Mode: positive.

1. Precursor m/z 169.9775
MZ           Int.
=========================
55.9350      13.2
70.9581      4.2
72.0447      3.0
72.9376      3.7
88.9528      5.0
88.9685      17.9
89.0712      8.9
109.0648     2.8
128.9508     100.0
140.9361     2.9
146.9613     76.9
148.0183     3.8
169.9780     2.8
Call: Reads as inorganic or metal-containing ion. RT = 3.6 min

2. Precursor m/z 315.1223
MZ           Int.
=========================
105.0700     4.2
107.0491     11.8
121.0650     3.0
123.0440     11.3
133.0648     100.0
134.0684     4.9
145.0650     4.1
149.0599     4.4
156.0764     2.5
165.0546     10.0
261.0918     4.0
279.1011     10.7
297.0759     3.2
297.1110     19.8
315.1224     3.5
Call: [M+H]+ of C18H18O5; a weak lead is 6-Hydroxyenterolactone, O=C1OCC(Cc2cccc(O)c2)C1Cc1cc(O)ccc1O or something close to it. Likely class: Furanoid lignans. RT = 3.6 min.
Possible structures for C18H18O5 [M+H]+ (probability): 5-Hydroxyenterolactone, O=C1OCC(Cc2cccc(O)c2)C1Cc1cc(O)cc(O)c1 (26%) | 4'-Hydroxyenterolactone, O=C1OCC(Cc2ccc(O)c(O)c2)C1Cc1cccc(O)c1 (10%) | 4-Hydroxyenterolactone, O=C1OCC(Cc2cccc(O)c2)C1Cc1ccc(O)c(O)c1 (8%) | 6'-Hydroxyenterolactone, O=C1OCC(Cc2cc(O)ccc2O)C1Cc1cccc(O)c1 (4%) | 6-Hydroxyenterolactone, O=C1OCC(Cc2cccc(O)c2)C1Cc1cc(O)ccc1O (4%) | not listed (48%)
Assigned peaks: 105.0700 C8H9+ | 107.0491 C7H7O+ | 123.0440 C7H7O2+ | 133.0648 C9H9O+ | 145.0650 C10H9O+ | 149.0599 C9H9O2+ | 165.0546 C9H9O3+ | 261.0918 C18H13O2+ (loss of 3 H2O) | 279.1011 C18H15O3+ (loss of 2 H2O) | 315.1224 precursor

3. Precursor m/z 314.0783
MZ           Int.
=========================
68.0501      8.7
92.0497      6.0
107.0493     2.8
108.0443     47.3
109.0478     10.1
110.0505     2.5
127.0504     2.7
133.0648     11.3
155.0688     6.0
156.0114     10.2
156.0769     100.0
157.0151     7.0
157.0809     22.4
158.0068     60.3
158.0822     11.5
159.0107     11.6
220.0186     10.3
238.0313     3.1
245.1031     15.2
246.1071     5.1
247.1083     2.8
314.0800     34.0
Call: By mass alone: 156.0769 C6H10N3O2+, 108.0443 C6H6NO+, 92.0497 C6H6N+, 68.0501 C4H6N+. RT = 3.6 min

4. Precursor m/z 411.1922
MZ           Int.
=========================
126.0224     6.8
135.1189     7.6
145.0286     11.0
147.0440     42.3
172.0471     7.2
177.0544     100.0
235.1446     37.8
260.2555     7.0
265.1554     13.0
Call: Likely COc1cc(C=CC(=O)NCCCCNC(=O)C=Cc2ccc(O)cc2)ccc1O (C23H26N2O5, [M+H]+). Likely class: Cinnamic acids and derivatives. RT = 3.7 min.
Possible structures for C23H26N2O5 [M+H]+ (probability): COc1cc(C=CC(=O)NCCCCNC(=O)C=Cc2ccc(O)cc2)ccc1O (71%) | Coumaroyl feruloylputrescine, COc1cc(C=CC(=O)N(CCCCN)C(=O)C=Cc2ccc(O)cc2)ccc1O (4%) | not listed (25%)
Assigned peaks: 145.0286 C9H5O2+ | 147.0440 C9H7O2+ coumaroyl acylium | 177.0544 C10H9O3+ feruloyl acylium | 235.1446 C13H19N2O2+ | 265.1554 C14H21N2O3+

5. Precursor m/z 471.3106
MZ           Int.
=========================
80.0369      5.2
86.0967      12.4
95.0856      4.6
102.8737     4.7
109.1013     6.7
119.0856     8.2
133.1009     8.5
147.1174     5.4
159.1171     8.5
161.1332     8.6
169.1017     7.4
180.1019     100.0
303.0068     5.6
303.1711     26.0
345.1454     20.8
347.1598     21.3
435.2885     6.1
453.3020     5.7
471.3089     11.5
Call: By mass alone: 169.1017 C13H13+, 159.1171 C12H15+, 147.1174 C11H15+, 133.1009 C10H13+, 119.0856 C9H11+, 109.1013 C8H13+, 86.0967 C5H12N+. RT = 3.8 min

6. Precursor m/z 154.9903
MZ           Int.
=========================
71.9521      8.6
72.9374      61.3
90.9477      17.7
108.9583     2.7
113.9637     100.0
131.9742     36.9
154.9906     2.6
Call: Reads as inorganic or metal-containing ion. RT = 3.8 min

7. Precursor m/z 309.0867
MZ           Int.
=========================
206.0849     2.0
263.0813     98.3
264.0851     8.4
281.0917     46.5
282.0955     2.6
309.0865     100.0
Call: Likely Flazin, O=C(O)c1cc2c([nH]c3ccccc32)c(-c2ccc(CO)o2)n1 (C17H12N2O4, [M+H]+). RT = 3.8 min.
Possible structures for C17H12N2O4 [M+H]+ (probability): Flazin, O=C(O)c1cc2c([nH]c3ccccc32)c(-c2ccc(CO)o2)n1 (75%) | not listed (25%)
Assigned peaks: 263.0813 C16H11N2O2+ (loss of CH2O2) | 281.0917 C16H13N2O3+ (loss of CO) | 309.0865 precursor

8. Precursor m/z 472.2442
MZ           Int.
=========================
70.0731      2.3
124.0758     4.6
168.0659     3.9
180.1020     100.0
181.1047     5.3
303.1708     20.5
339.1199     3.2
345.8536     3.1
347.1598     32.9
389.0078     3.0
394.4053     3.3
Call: Ion formula probably C25H34N3O6+. Another ion of the same compound would help confirm this. RT = 3.8 min.
Assigned peaks: 124.0758 C7H10NO+ | 180.1020 C10H14NO2+ | 303.1708 C17H23N2O3+ | 347.1598 C18H23N2O5+

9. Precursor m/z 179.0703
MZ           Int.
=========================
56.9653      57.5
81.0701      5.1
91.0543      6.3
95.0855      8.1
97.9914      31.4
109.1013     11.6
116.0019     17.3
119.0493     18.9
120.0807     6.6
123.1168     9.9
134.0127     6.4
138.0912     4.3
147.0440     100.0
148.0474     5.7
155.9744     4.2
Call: Likely Methyl 4-hydroxycinnamate, COC(=O)C=Cc1ccc(O)cc1 (C10H10O3, [M+H]+). Likely class: Cinnamic acids and derivatives. RT = 3.8 min.
Possible structures for C10H10O3 [M+H]+ (probability): Methyl 4-hydroxycinnamate, COC(=O)C=Cc1ccc(O)cc1 (72%) | not listed (28%)
Assigned peaks: 81.0701 C6H9+ (loss of C4H2O3) | 91.0543 C7H7+ benzyl/tropylium | 95.0855 C7H11+ (loss of C3O3) | 119.0493 C8H7O+ (loss of C2H4O2) | 147.0440 C9H7O2+ coumaroyl acylium

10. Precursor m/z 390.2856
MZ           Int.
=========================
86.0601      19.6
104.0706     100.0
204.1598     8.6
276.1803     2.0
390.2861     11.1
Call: Ion formula probably C20H40NO6+. A better scan would help confirm this. RT = 3.8 min.
Assigned peaks: 86.0601 C4H8NO+ | 104.0706 C4H10NO2+ | 204.1598 C10H22NO3+ | 390.2861 precursor

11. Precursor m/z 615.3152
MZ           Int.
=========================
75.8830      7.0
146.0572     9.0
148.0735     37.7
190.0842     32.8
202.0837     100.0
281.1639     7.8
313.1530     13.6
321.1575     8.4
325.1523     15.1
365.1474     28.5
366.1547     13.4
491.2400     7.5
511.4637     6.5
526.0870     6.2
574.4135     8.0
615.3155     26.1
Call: Tentatively Urobilinogen, CCC1=C(C)C(Cc2[nH]c(Cc3[nH]c(CC4NC(=O)C(C)=C4CC)c(C)c3CCC(=O)O)c(CCC(=O)O)c2C)NC1=O (C33H44N4O6, [M+Na]+). Likely class: Tetrapyrroles and derivatives. RT = 3.9 min.
Possible structures for C33H44N4O6 [M+Na]+ (probability): Urobilinogen, CCC1=C(C)C(Cc2[nH]c(Cc3[nH]c(CC4NC(=O)C(C)=C4CC)c(C)c3CCC(=O)O)c(CCC(=O)O)c2C)NC1=O (67%) | CCC1=C(C)C(Cc2[nH]c(Cc3[nH]c(CC4NC(=O)C(CC)=C4C)c(C)c3CCC(=O)O)c(CCC(=O)O)c2C)NC1=O (8%) | not listed (25%)
Assigned peaks: 146.0572 C7H9NNaO+ | 148.0735 C7H11NNaO+ | 190.0842 C9H13NNaO2+ | 202.0837 C10H13NNaO2+ | 281.1639 C18H21N2O+ | 313.1530 C16H22N2NaO3+ | 321.1575 C18H22N2NaO2+ | 325.1523 C17H22N2NaO3+ | 365.1474 C19H22N2NaO4+ | 491.2400 C28H36NaO6+ | 615.3155 precursor

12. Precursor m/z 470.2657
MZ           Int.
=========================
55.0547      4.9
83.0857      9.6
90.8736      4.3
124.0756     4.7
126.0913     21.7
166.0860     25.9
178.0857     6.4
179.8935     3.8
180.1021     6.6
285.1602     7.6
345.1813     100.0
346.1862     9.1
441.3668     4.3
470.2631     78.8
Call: By mass alone: 126.0913 C7H12NO+, 83.0857 C6H11+. Formula candidates: C26H36N3O5+ (score 0.15, explains 79%). RT = 3.9 min

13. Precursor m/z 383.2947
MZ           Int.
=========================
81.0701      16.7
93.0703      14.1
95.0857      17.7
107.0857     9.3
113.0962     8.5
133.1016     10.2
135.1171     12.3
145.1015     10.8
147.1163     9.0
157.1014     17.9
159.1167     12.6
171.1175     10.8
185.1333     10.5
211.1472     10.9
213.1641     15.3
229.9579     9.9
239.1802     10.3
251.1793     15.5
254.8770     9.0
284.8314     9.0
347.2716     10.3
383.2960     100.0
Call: Ion C26H39O2+, likely [M+H]+ of C26H38O2; structure open. Likely class: Steroids and steroid derivatives. RT = 3.9 min.
Possible structures (probability): Quingestrone, CC(=O)C1CCC2C3CC=C4C=C(OC5CCCC5)CCC4(C)C3CCC12C as [M+H]+ (47%) | CC(C=CC(C)C1CC(O)C2=C3CC(O)C4CC(O)CCC4(C)C3CCC21C)CO as [M+H-2H2O]+ (3%) | CCC1(O)CCC2(C)C(=CCC3C2CCC2(C)C(C(C)C=CC=O)=CCC32)C1 as [M+H]+ (3%) | not listed (47%)
Assigned peaks: 81.0701 C6H9+ | 93.0703 C7H9+ | 95.0857 C7H11+ | 107.0857 C8H11+ | 113.0962 C7H13O+ | 133.1016 C10H13+ | 135.1171 C10H15+ | 145.1015 C11H13+ | 147.1163 C11H15+ | 157.1014 C12H13+ | 159.1167 C12H15+ | 171.1175 C13H15+ | 185.1333 C14H17+ | 213.1641 C16H21+ | 239.1802 C18H23+ | 251.1793 C19H23+ | 383.2960 precursor

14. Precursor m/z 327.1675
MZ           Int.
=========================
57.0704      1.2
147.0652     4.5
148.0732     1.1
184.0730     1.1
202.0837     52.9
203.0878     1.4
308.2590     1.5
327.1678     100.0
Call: Ion C17H24N2NaO3+, likely [M+Na]+ of C17H24N2O3; structure open. A better scan would help confirm this. RT = 3.9 min.
Assigned peaks: 202.0837 C10H13NNaO2+ | 327.1678 precursor

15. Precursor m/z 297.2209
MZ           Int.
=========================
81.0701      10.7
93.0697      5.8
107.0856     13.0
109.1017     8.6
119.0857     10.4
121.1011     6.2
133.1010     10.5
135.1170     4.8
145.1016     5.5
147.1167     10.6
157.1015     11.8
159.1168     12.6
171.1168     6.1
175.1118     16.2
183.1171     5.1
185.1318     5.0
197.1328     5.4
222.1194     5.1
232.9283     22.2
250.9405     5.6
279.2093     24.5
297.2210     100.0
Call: Ion formula C21H29O+; adduct and structure open. RT = 4.0 min.
Possible structures (probability): Alfaxalone, CC(=O)C1CCC2C3CCC4CC(O)CCC4(C)C3C(=O)CC12C as [M+H-2H2O]+ (26%) | CC(O)C1CCC2C3=CC=C4CC(O)CC(O)C4(C)C3CCC21C as [M+H-2H2O]+ (18%) | CC(O)C1=CCC2C3CC=C4C(O)C(O)CCC4(C)C3CCC12C as [M+H-2H2O]+ (9%) | 16-Dehydropregnenolone, CC(=O)C1=CCC2C3CC=C4CC(O)CCC4(C)C3CCC12C as [M+H-H2O]+ (8%) | CC(=O)C1CCC2C3=CC=C4C=CCCC4(C)C3CCC12C as [M+H]+ (6%) | not listed (33%)
Assigned peaks: 81.0701 C6H9+ | 93.0697 C7H9+ | 107.0856 C8H11+ | 109.1017 C8H13+ | 119.0857 C9H11+ | 121.1011 C9H13+ | 133.1010 C10H13+ | 135.1170 C10H15+ | 145.1016 C11H13+ | 147.1167 C11H15+ | 157.1015 C12H13+ | 159.1168 C12H15+ | 171.1168 C13H15+ | 175.1118 C12H15O+ | 183.1171 C14H15+ | 185.1318 C14H17+ | 197.1328 C15H17+ | 297.2210 precursor

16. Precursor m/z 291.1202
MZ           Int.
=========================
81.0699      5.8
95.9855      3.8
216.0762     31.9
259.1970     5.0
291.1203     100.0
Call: Ion formula probably C14H20NaO5+. RT = 4.0 min.
Assigned peaks: 81.0699 C6H9+ | 216.0762 C11H13NaO3+• | 291.1203 precursor

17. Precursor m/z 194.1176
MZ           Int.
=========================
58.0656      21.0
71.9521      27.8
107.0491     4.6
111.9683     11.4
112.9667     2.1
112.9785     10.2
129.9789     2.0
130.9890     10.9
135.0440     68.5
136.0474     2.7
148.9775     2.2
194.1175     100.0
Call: Ion C11H16NO2+, likely [M]+ of C11H16NO2; structure open. RT = 4.1 min.
Possible structures for C11H16NO2 [M]+ (probability): (4-carboxyphenyl)methyl-trimethylazanium, C[N+](C)(C)Cc1ccc(C(=O)O)cc1 (48%) | (3-carboxyphenyl)methyl-trimethylazanium, C[N+](C)(C)Cc1cccc(C(=O)O)c1 (3%) | not listed (49%)
Assigned peaks: 58.0656 C3H8N+ | 107.0491 C7H7O+ (loss of C4H9NO) | 135.0440 C8H7O2+ (loss of C3H9N) | 194.1175 precursor

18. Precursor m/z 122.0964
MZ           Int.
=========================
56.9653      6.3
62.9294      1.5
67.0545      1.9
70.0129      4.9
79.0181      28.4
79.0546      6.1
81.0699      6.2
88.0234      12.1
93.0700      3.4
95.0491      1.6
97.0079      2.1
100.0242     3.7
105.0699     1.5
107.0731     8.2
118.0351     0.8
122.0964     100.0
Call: Ion C8H12N+, likely [M+H]+ of C8H11N; structure open. RT = 4.1 min

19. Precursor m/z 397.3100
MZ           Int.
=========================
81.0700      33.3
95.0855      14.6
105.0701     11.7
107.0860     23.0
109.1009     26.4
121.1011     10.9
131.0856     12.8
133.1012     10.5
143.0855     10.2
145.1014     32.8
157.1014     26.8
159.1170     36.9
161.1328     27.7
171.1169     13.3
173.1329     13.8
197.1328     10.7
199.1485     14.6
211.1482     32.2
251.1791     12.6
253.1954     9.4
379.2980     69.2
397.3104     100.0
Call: Ion formula C27H41O2+; adduct and structure open. Likely class: Steroids and steroid derivatives. RT = 4.1 min.
Assigned peaks: 81.0700 C6H9+ | 95.0855 C7H11+ | 105.0701 C8H9+ | 107.0860 C8H11+ | 109.1009 C8H13+ | 121.1011 C9H13+ | 131.0856 C10H11+ | 133.1012 C10H13+ | 143.0855 C11H11+ | 145.1014 C11H13+ | 157.1014 C12H13+ | 159.1170 C12H15+ | 161.1328 C12H17+ | 171.1169 C13H15+ | 173.1329 C13H17+ | 197.1328 C15H17+ | 199.1485 C15H19+ | 211.1482 C16H19+ | 251.1791 C19H23+ | 253.1954 C19H25+ | 397.3104 precursor

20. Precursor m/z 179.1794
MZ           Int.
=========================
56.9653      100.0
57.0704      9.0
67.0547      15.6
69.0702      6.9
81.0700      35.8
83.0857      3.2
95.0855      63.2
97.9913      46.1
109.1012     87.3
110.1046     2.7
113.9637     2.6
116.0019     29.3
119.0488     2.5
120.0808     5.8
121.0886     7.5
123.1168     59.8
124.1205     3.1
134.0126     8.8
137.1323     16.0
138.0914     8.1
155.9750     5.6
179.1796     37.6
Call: Ion formula C13H23+; adduct and structure open. RT = 4.1 min.
Assigned peaks: 57.0704 C4H9+ | 67.0547 C5H7+ | 69.0702 C5H9+ | 81.0700 C6H9+ (loss of C7H14) | 95.0855 C7H11+ (loss of C6H12) | 109.1012 C8H13+ (loss of C5H10) | 123.1168 C9H15+ (loss of C4H8) | 137.1323 C10H17+ (loss of C3H6) | 179.1796 precursor

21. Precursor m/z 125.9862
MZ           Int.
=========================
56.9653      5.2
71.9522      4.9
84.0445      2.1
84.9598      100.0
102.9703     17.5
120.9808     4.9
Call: Reads as calcium adduct ion (CaC3H4NO2+). RT = 4.1 min

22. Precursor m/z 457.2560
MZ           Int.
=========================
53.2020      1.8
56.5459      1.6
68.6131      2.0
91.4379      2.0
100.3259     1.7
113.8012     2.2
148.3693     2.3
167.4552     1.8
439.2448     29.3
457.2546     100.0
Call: Ion formula C25H38NaO6+; adduct and structure open. A better scan would help confirm this. RT = 4.2 min.
Assigned peaks: 439.2448 C25H36NaO5+ (loss of H2O) | 457.2546 precursor

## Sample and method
Sample origin: Rattus norvegicus
Instrument: Q Exactive
Extract: 50% MeOH
Setting: site MI
Method: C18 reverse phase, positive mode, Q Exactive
Material: cecum
Dataset: CMI - SEED - Cecum Metabolomics
MassIVE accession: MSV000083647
